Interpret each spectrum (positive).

{"Spectrum": "S1", "ParentMz": 301.1411, "Charge": "1+", "m_z": [57.071, 69.071, 71.086, 81.070, 83.086, 85.102, 95.086, 109.101, 121.101, 133.101, 173.133, 184.083, 245.079, 301.141], "relInt": [35, 41, 57, 39, 31, 49, 55, 51, 30, 37, 59, 45, 55, 999], "assignment": ["C4H9+", "C5H9+", "C5H11+", "C6H9+", "C6H11+", "C6H13+", "C7H11+", "C8H13+ (loss of C8H9NaO4)", "C9H13+ (loss of C7H9NaO4)", "C10H13+ (loss of C6H9NaO4)", "C13H17+ (loss of C3H5NaO4)", "", "C12H14NaO4+ (loss of C4H8)", "precursor"]}
-> Likely formula C16H22O4 ([M+Na]+, ion C16H22NaO4+). Estimated probability 0.80. Eluted at 4.5 min.

{"Spectrum": "S2", "ParentMz": 301.1411, "Charge": "1+", "m_z": [71.086, 81.070, 83.086, 95.086, 109.102, 133.101, 173.133, 173.961, 180.895, 199.977, 245.078, 255.016, 284.029, 301.141], "relInt": [51, 43, 44, 39, 41, 38, 65, 50, 63, 38, 38, 105, 58, 999], "assignment": ["C5H11+", "C6H9+", "C6H11+", "C7H11+", "C8H13+ (loss of C8H9NaO4)", "C10H13+ (loss of C6H9NaO4)", "C13H17+ (loss of C3H5NaO4)", "", "", "", "C12H14NaO4+ (loss of C4H8)", "", "", "precursor"]}
-> Tentative composition C16H22NaO4+. Estimated probability 0.63. Eluted at 4.2 min.

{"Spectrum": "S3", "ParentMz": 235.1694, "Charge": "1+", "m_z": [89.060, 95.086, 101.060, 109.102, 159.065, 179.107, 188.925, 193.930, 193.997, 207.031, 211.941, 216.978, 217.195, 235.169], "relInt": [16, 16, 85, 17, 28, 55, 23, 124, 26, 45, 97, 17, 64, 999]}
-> The ion is C15H23O2+. Eluted at 3.9 min.

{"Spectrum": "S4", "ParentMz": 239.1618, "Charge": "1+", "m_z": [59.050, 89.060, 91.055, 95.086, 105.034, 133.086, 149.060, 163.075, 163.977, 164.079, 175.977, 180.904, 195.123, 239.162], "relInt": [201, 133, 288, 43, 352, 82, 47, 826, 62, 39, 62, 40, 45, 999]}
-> Likely formula C12H24O3 ([M+Na]+, ion C12H24NaO3+). Eluted at 3.8 min.

{"Spectrum": "S5", "ParentMz": 436.3422, "Charge": "1+", "m_z": [57.071, 71.086, 98.985, 149.023, 150.027, 157.083, 167.034], "relInt": [74, 226, 156, 999, 31, 56, 248], "assignment": ["C4H9+", "C5H11+", "", "C8H5O3+", "", "", "C8H7O4+"]}
-> Likely formula C26H42O4 ([M+NH4]+, ion C26H46NO4+). Estimated probability 0.91. Eluted at 5.9 min.
Structure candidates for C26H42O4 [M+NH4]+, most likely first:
  Dinonyl phthalate, CCCCCCCCCOC(=O)c1ccccc1C(=O)OCCCCCCCCC: 11%
  Octyl decyl phthalate, CCCCCCCCCCOC(=O)c1ccccc1C(=O)OCCCCCCCC: 5%
  1-O-heptyl 2-O-undecyl benzene-1,2-dicarboxylate, CCCCCCCCCCCOC(=O)c1ccccc1C(=O)OCCCCCCC: 4%
  bis(2-ethylheptyl) benzene-1,2-dicarboxylate, CCCCCC(CC)COC(=O)c1ccccc1C(=O)OCC(CC)CCCCC: 3%
  other: 77%

{"Spectrum": "S6", "ParentMz": 322.1861, "Charge": "1+", "m_z": [57.071, 71.086, 97.102, 109.102, 111.117, 149.023, 150.027, 151.097, 157.050, 158.053, 167.034, 171.138, 203.091, 299.061], "relInt": [116, 90, 42, 75, 124, 974, 44, 44, 999, 43, 39, 195, 463, 93], "assignment": ["C4H9+", "C5H11+", "C7H13+", "C8H13+", "C8H15+", "C8H5O3+ (loss of C6H23NO4)", "", "C6H15O4+ (loss of C8H13NO3)", "C7H9O4+ (loss of C7H19NO3)", "", "", "C10H19O2+ (loss of C4H9NO5)", "C9H15O5+ (loss of C5H13NO2)", ""]}
-> Likely formula C14H24O7 ([M+NH4]+, ion C14H28NO7+). Estimated probability 0.89. Eluted at 4.7 min.
Structure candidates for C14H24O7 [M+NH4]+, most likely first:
  CCCCOC(=O)CC(O)(CC(=O)OCC)C(=O)OCC: 14%
  triethyl 2-ethoxypropane-1,2,3-tricarboxylate, CCOC(=O)CC(CC(=O)OCC)(OCC)C(=O)OCC: 7%
  diethyl 2-(diethoxymethyl)-3-formylbutanedioate, CCOC(=O)C(C=O)C(C(=O)OCC)C(OCC)OCC: 5%
  other: 74%

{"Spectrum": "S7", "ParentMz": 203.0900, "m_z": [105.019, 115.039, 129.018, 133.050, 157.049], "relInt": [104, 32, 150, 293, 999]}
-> Mass differences fit C2H6O to 157.049. Low-mass fragments fit 105.019 C3H5O4+. Eluted at 5.5 min.

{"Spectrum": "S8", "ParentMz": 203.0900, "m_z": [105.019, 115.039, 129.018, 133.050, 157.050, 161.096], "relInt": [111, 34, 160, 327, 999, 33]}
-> Mass differences fit C2H6O to 157.050. Low-mass fragments fit 105.019 C3H5O4+. Eluted at 4.3 min.

{"Spectrum": "S9", "ParentMz": 419.3159, "Charge": "1+", "m_z": [57.071, 71.086, 76.076, 85.102, 88.076, 136.062, 137.046, 149.023, 167.034, 167.070, 205.068, 304.105, 356.963], "relInt": [220, 900, 39, 598, 51, 58, 79, 999, 103, 37, 39, 35, 49], "assignment": ["C4H9+", "C5H11+", "", "C6H13+", "", "", "", "C8H5O3+", "C8H7O4+", "", "", "", ""]}
-> Likely formula C26H42O4 ([M+H]+, ion C26H43O4+). Estimated probability 0.96. Eluted at 4.0 min.
Structure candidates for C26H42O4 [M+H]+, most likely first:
  Diisononyl phthalate, CC(C)CCCCCCOC(=O)c1ccccc1C(=O)OCCCCCCC(C)C: 30%
  Bis(3,5,5-trimethylhexyl) phthalate, CC(CCOC(=O)c1ccccc1C(=O)OCCC(C)CC(C)(C)C)CC(C)(C)C: 5%
  bis(2,4-dimethylheptyl) benzene-1,2-dicarboxylate, CCCC(C)CC(C)COC(=O)c1ccccc1C(=O)OCC(C)CC(C)CCC: 3%
  other: 62%

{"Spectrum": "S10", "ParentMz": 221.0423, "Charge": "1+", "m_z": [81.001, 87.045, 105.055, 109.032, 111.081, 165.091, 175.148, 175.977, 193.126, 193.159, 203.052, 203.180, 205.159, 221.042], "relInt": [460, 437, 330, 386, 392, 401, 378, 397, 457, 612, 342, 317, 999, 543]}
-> Low-mass fragments fit 87.045 C4H7O2+. Eluted at 3.8 min.

{"Spectrum": "S11", "ParentMz": 299.1100, "m_z": [57.071, 71.086, 76.076, 83.086, 85.102, 95.086, 97.102, 109.101, 152.057, 211.058, 257.248, 271.079, 281.051, 299.110], "relInt": [45, 58, 31, 44, 53, 45, 43, 29, 73, 49, 52, 29, 63, 999], "assignment": ["C4H9+", "C5H11+", "", "C6H11+", "C6H13+", "C7H11+", "C7H13+", "C8H13+ (loss of C4H7NaO7)", "", "C8H12NaO5+ (loss of C4H8O2)", "", "C10H16NaO7+ (loss of C2H4)", "", "precursor"]}
-> The ion is C12H20NaO7+. Estimated probability 0.90. Eluted at 5.2 min.

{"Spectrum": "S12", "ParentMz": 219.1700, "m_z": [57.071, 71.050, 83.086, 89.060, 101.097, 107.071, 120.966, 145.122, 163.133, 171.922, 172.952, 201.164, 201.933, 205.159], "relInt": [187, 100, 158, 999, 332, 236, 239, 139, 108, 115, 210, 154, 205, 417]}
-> Low-mass fragments fit 163.133 C8H19O3+, 107.071 C4H11O3+, 101.097 C6H13O+, 89.060 C4H9O2+, 83.086 C6H11+, 71.050 C4H7O+, 57.071 C4H9+. Possible markers: 89.060 (polyethylene glycol unit). Eluted at 3.9 min.

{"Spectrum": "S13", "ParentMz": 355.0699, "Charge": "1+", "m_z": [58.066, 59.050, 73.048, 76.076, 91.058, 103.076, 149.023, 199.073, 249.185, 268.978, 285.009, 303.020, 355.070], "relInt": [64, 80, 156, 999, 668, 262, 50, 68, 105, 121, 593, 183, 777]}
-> Low-mass fragments fit 103.076 C5H11O2+, 76.076 C3H10NO+, 59.050 C3H7O+, 58.066 C3H8N+. Eluted at 5.7 min.

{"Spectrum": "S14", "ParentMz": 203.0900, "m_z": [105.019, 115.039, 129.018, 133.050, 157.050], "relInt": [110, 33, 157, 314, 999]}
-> Mass differences fit C2H6O to 157.050. Low-mass fragments fit 105.019 C3H5O4+. Eluted at 4.9 min.

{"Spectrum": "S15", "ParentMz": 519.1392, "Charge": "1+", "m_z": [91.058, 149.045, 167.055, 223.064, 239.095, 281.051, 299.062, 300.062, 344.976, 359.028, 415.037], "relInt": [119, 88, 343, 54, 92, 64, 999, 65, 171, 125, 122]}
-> Reads as siloxane background ion. Estimated probability 0.95. Eluted at 4.5 min.

{"Spectrum": "S16", "ParentMz": 419.3159, "Charge": "1+", "m_z": [57.071, 71.086, 85.102, 149.023, 167.034], "relInt": [256, 971, 710, 999, 76], "assignment": ["C4H9+", "C5H11+", "C6H13+", "C8H5O3+", "C8H7O4+"]}
-> Likely formula C26H42O4 ([M+H]+, ion C26H43O4+). Class: Benzene and substituted derivatives. Estimated probability 0.99. Eluted at 5.3 min.
Structure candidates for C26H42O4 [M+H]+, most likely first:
  Diisononyl phthalate, CC(C)CCCCCCOC(=O)c1ccccc1C(=O)OCCCCCCC(C)C: 30%
  Bis(3,5,5-trimethylhexyl) phthalate, CC(CCOC(=O)c1ccccc1C(=O)OCCC(C)CC(C)(C)C)CC(C)(C)C: 5%
  bis(2,4-dimethylheptyl) benzene-1,2-dicarboxylate, CCCC(C)CC(C)COC(=O)c1ccccc1C(=O)OCC(C)CC(C)CCC: 3%
  other: 62%

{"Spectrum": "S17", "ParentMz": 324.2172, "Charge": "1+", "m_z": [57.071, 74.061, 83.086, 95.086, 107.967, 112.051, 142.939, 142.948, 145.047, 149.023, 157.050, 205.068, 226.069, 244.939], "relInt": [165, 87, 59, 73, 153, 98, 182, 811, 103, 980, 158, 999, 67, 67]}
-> Tentative composition C18H30NO4+. Some main peaks are unassigned, so the spectrum may be mixed. Eluted at 4.1 min.

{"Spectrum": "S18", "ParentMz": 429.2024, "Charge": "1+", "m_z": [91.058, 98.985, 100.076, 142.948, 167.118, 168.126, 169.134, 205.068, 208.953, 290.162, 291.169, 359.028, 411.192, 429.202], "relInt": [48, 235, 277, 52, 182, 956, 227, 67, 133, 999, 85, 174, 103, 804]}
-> Mass differences fit H2O to 411.192. Low-mass fragments fit 100.076 C5H10NO+. Candidate ion formulas, none certain: C18H34N2NaO6S+ (84% of fragment height). Eluted at 3.8 min.

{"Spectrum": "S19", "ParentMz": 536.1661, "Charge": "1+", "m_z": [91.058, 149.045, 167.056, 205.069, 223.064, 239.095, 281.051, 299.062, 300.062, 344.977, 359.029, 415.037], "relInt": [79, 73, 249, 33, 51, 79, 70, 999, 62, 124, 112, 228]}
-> Reads as siloxane background ion. Estimated probability 0.95. Eluted at 3.9 min.

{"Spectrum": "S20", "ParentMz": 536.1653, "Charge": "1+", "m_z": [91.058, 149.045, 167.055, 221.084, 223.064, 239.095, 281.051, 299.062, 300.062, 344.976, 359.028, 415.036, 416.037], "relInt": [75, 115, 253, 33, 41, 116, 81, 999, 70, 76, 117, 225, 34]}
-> Reads as siloxane background ion. Estimated probability 0.95. Eluted at 5.2 min.

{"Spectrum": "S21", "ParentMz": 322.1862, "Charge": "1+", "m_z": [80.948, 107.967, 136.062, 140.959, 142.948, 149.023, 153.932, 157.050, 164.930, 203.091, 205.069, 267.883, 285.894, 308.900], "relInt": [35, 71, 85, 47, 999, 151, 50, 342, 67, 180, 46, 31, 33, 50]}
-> Tentative composition C14H28NO7+. The call may need more than this one scan. Some main peaks are unassigned, so the spectrum may be mixed. Eluted at 3.8 min.

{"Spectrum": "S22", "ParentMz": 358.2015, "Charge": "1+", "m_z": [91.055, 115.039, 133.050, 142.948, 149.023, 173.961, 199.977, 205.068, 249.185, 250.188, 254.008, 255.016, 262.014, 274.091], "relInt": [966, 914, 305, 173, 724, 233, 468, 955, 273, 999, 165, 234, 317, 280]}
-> Likely formula C21H24O4 ([M+NH4]+, ion C21H28NO4+). Some main peaks are unassigned, so the spectrum may be mixed. Eluted at 3.8 min.

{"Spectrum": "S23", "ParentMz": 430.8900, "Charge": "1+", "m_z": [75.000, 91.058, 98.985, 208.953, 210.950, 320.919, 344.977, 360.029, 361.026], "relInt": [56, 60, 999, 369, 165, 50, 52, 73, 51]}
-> Reads as inorganic or metal-containing ion. Estimated probability 0.80. Eluted at 4.3 min.

{"Spectrum": "S24", "ParentMz": 358.2013, "Charge": "1+", "m_z": [71.086, 87.045, 91.055, 91.058, 115.039, 133.050, 137.046, 149.023, 162.099, 177.091, 178.094, 249.185, 250.188, 251.191], "relInt": [157, 183, 492, 99, 999, 310, 115, 386, 81, 102, 107, 192, 621, 95], "assignment": ["C5H11+", "C4H7O2+", "C7H7+", "", "C5H7O3+", "C5H9O4+", "", "C8H5O3+", "", "C11H13O2+ (loss of C10H15NO2)", "", "C16H25O2+ (loss of C5H3NO2)", "", ""]}
-> Likely formula C21H24O4 ([M+NH4]+, ion C21H28NO4+). Estimated probability 0.86. Eluted at 4.7 min.

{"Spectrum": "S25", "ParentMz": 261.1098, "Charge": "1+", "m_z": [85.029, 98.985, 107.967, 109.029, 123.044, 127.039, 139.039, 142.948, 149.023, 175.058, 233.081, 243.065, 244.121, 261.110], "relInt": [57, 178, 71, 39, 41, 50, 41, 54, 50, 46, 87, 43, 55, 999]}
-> Low-mass fragments fit 123.044 C7H7O2+, 109.029 C6H5O2+, 85.029 C4H5O2+. Eluted at 3.8 min.

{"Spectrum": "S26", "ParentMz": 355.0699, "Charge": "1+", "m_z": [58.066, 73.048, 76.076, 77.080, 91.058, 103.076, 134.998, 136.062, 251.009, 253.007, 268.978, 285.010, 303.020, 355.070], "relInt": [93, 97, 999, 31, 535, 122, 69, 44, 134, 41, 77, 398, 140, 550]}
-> Low-mass fragments fit 103.076 C5H11O2+, 76.076 C3H10NO+, 58.066 C3H8N+. Eluted at 4.4 min.

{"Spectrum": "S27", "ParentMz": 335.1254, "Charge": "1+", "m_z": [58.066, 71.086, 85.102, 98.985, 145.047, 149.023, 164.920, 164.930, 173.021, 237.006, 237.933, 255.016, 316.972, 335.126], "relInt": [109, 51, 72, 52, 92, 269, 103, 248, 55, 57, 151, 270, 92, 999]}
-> Tentative composition C19H20NaO4+. Eluted at 4.0 min.

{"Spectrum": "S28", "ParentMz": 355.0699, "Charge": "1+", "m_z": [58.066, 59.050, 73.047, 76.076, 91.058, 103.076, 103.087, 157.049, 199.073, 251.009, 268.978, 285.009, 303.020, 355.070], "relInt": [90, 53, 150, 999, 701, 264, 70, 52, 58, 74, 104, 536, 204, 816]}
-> Low-mass fragments fit 103.087 C4H11N2O+, 103.076 C5H11O2+, 76.076 C3H10NO+, 59.050 C3H7O+, 58.066 C3H8N+. Eluted at 4.9 min.

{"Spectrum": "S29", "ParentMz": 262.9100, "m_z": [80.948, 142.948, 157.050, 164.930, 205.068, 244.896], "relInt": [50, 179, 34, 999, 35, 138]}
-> Reads as inorganic or metal-containing ion. Estimated probability 0.80. Eluted at 3.9 min.

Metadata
Organism or sample type: Aspergillus nidulans
Instrument: Q Exactive
Preparation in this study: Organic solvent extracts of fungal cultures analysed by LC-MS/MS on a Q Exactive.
Strain: FGSC A4
Extract: organic solvent extract
Genotype: rpdA knockdown
Study: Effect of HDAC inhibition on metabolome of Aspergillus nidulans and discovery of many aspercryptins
